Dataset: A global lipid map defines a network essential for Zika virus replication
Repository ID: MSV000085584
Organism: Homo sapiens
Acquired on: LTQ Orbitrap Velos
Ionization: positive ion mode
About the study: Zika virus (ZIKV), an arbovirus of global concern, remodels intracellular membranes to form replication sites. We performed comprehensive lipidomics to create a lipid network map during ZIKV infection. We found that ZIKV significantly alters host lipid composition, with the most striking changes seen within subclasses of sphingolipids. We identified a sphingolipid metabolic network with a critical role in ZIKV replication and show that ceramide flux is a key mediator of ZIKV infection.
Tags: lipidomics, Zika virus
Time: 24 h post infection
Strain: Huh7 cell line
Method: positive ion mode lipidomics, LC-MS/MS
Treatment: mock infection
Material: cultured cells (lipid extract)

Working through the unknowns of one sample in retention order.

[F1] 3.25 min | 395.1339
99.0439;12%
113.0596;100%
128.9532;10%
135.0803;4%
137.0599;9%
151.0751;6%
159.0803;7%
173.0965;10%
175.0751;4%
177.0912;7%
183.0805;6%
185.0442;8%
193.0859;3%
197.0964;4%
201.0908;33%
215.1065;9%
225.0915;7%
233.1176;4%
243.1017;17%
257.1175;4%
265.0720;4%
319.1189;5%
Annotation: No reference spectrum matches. Ranked ion formulas (unconfirmed): C19H23O9+ (score 0.63, explains 88%); C20H19N4O5+ (score 0.34, explains 95%). Under C19H23O9+: peaks explained: 257.1175 C16H17O3+, 243.1017 C15H15O3+, 225.0915 C15H13O2+, 215.1065 C14H15O2+, 201.0908 C13H13O2+, 197.0964 C14H13O+, 185.0442 C8H9O5+, 183.0805 C13H11O+, 177.0912 C11H13O2+, 173.0965 C12H13O+, 159.0803 C11H11O+, 151.0751 C9H11O2+, 137.0599 C8H9O2+, 135.0803 C9H11O+, 113.0596 C6H9O2+, 99.0439 C5H7O2+.

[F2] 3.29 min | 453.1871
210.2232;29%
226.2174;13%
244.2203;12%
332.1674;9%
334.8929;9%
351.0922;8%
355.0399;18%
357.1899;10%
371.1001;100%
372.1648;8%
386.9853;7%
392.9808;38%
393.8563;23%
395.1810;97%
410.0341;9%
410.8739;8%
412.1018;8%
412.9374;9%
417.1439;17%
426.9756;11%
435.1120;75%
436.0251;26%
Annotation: Tentative composition C24H30NaO7+. Some main peaks are unassigned, so the spectrum may be mixed.

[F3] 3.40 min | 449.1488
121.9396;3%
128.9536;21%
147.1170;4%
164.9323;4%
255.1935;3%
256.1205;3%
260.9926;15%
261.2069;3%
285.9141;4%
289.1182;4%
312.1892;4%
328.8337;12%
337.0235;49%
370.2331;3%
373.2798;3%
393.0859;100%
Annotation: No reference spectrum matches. Ranked ion formulas (unconfirmed): C20H25N4O6S+ (score 0.16, explains 57%). Mass differences fit C4H8 to 393.0859.

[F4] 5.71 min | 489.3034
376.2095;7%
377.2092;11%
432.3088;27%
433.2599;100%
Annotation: Tentative composition C29H44O4P+. What was isolated is the M+2 isotope of that ion.

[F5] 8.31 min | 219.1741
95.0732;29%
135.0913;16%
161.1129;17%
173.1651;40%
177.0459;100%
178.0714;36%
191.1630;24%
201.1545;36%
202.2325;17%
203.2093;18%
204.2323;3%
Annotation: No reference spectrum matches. No formula scored well.

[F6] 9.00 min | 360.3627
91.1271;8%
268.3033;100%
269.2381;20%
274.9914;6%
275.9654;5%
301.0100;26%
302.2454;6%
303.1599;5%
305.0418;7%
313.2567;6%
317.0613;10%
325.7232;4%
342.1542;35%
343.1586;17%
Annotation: Tentative composition C25H46N+.

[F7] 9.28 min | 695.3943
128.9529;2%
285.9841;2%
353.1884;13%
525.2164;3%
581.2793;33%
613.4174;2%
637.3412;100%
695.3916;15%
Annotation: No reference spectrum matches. Ranked ion formulas (unconfirmed): C32H59N2O14+ (score 0.19, explains 70%).

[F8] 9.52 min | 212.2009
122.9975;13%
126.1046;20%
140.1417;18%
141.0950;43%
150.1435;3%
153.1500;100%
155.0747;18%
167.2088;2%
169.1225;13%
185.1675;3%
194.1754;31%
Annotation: Tentative composition C13H26NO+. Some main peaks are unassigned, so the spectrum may be mixed.

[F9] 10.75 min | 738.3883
229.2593;5%
302.1175;8% C20H16NO2+
519.4677;3%
520.3335;27%
548.2164;100% C28H35KN3O6+
549.2079;7%
619.7670;2%
636.8176;2%
652.4232;7%
653.0718;15%
654.1696;6%
656.4134;3%
657.1158;3%
670.7292;3%
678.1310;3%
680.0309;2%
694.4195;12%
713.1819;2%
720.6091;9%
721.6371;2%
Annotation: [M+K]+ of C42H57N3O6; best candidate, uncertain: Antioxidant TH-1790, Cc1cc(C(C)(C)C)c(O)c(C)c1Cn1c(=O)n(Cc2c(C)cc(C(C)(C)C)c(O)c2C)c(=O)n(Cc2c(C)cc(C(C)(C)C)c(O)c2C)c1=O. This ion alone may not settle the call. Estimated probability 0.62.

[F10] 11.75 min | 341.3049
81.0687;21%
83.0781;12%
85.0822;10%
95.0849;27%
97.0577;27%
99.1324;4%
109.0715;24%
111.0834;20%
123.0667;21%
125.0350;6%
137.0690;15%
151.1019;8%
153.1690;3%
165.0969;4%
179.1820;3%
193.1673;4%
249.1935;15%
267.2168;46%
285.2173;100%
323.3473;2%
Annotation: Ion formula C21H41O3+; adduct and structure open. A better scan would help confirm this. Some main peaks are unassigned, so the spectrum may be mixed.

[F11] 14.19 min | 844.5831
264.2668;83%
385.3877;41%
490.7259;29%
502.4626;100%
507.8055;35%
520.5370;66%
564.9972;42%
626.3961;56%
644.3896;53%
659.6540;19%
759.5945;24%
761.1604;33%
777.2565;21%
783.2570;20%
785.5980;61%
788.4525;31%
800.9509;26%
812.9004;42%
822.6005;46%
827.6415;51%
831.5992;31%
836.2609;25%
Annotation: Tentative composition C49H83NO8P+.

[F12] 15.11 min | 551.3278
95.0854;2%
327.0778;4% C18H16O4P+
383.1407;36% C22H24O4P+
439.2030;100% C26H32O4P+
495.2659;12% C30H40O4P+ (C4H8 lost)
Annotation: [M+H]+ of C34H47O4P; best candidate, uncertain: bis(2,4-ditert-butylphenyl) phenyl phosphate, CC(C)(C)c1ccc(OP(=O)(Oc2ccccc2)Oc2ccc(C(C)(C)C)cc2C(C)(C)C)c(C(C)(C)C)c1. Class: Organic phosphoric acids and derivatives. Estimated probability 0.54.
Chance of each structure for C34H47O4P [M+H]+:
  bis(2,4-ditert-butylphenyl) phenyl phosphate, CC(C)(C)c1ccc(OP(=O)(Oc2ccccc2)Oc2ccc(C(C)(C)C)cc2C(C)(C)C)c(C(C)(C)C)c1: 0.54
  other: 0.46

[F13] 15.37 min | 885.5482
269.1953;4%
283.0260;3%
339.3336;6%
343.3358;4%
602.2485;3%
603.5119;3%
624.5397;3%
625.5020;100% C37H69O7+
741.4153;11%
770.5839;8%
800.4405;16%
826.4645;2%
854.4591;9%
867.5665;4%
Annotation: Ion C47H82O13P+, likely [M+H]+ of C47H81O13P; structure open. Class: Glycerophospholipids. A better scan would help confirm this. Estimated probability 0.91.

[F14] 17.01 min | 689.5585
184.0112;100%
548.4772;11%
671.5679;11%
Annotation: Tentative composition C38H78N2O6P+.

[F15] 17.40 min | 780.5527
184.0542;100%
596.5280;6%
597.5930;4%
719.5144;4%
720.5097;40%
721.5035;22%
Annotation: Tentative composition C44H79NO8P+. Some main peaks are unassigned, so the spectrum may be mixed.

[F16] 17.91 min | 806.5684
184.0008;100% C3H7NO6P+
622.4607;4%
719.4443;18%
746.4784;19%
747.4302;7%
Annotation: Ion C46H81NO8P+, likely [M+H]+ of C46H80NO8P; structure open. Class: Glycerophospholipids. A better scan would help confirm this. Estimated probability 0.86.

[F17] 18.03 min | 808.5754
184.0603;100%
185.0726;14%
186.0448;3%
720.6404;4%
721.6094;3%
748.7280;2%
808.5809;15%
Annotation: Tentative composition C46H81NO8P+. What was isolated is the M+2 isotope of that ion. Estimated probability 0.51.

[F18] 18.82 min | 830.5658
146.9818;50% C2H5NaO4P+
339.2891;8% C21H39O3+
489.2374;4% C25H39NaO6P+
625.5187;16%
647.5004;100%
771.4930;12% C43H73NaO8P+ (C3H9N lost)
830.5685;3% C46H82NNaO8P+ (precursor)
Annotation: Ion C46H82NNaO8P+, likely [M+Na]+ of C46H82NO8P; structure open. Class: Glycerophospholipids. Estimated probability 0.78.

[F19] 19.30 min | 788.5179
120.9660;22%
145.9977;3%
164.0084;43% C2H8NNaO4P+
184.0734;12%
185.0770;4%
186.0778;3%
339.2892;10% C21H39O3+
441.2372;3%
459.2483;2%
463.2221;5% C23H37NaO6P+
603.5347;2%
625.5187;25%
647.5003;100% C41H68NaO4+
665.5110;3%
745.4783;13% C41H71NaO8P+ (C2H5N lost)
788.5241;3% C43H76NNaO8P+ (precursor)
Annotation: Tentative composition C43H76NNaO8P+. Class: Glycerophospholipids. Estimated probability 0.84.

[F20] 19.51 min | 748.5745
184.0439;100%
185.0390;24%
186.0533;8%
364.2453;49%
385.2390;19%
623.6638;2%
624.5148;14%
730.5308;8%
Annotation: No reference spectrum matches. Ranked ion formulas (unconfirmed): C41H84NO6P2+ (score 0.32, explains 86%).

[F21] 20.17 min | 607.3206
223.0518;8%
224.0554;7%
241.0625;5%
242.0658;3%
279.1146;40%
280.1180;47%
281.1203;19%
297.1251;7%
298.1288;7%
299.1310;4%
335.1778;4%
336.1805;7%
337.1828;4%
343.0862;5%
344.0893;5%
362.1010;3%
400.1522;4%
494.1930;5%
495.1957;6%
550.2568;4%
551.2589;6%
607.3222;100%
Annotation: Tentative composition C33H51O6P2+. What was isolated is the M+2 isotope of that ion.

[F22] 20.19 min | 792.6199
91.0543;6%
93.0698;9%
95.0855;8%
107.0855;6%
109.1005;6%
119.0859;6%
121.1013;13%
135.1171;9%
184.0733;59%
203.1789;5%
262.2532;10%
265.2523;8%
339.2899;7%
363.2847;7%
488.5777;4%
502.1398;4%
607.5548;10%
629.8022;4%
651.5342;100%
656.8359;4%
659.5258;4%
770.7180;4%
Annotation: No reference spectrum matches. No formula scored well. Small ions: 135.1171 C10H15+, 121.1013 C9H13+, 119.0859 C9H11+, 109.1005 C8H13+, 107.0855 C8H11+, 95.0855 C7H11+, 93.0698 C7H9+, 91.0543 C7H7+.
